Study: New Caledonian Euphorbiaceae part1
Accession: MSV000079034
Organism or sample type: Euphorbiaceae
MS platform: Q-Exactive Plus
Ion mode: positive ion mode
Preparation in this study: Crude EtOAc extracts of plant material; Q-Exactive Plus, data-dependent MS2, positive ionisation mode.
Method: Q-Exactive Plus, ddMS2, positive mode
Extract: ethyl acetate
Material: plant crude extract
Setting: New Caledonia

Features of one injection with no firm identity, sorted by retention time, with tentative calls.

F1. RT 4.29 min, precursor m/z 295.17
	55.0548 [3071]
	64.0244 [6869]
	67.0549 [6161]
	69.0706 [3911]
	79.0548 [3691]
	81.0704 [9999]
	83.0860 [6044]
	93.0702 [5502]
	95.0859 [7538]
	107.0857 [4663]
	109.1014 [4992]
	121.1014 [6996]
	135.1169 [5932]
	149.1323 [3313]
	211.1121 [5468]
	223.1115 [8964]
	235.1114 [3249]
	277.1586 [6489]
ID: Low-mass fragments fit 149.1323 C11H17+, 135.1169 C10H15+, 121.1014 C9H13+, 109.1014 C8H13+, 107.0857 C8H11+, 95.0859 C7H11+, 93.0702 C7H9+, 83.0860 C6H11+, 81.0704 C6H9+, 79.0548 C6H7+.

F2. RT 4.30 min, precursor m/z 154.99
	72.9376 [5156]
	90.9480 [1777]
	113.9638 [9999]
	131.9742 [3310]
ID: Likely inorganic or metal-containing ion.

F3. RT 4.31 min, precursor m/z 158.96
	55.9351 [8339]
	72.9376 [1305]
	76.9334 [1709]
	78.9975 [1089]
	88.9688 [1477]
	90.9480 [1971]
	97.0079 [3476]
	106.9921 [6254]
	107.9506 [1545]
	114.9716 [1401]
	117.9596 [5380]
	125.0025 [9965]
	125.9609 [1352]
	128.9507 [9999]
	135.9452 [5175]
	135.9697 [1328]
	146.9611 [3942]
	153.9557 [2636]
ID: Likely inorganic or metal-containing ion.
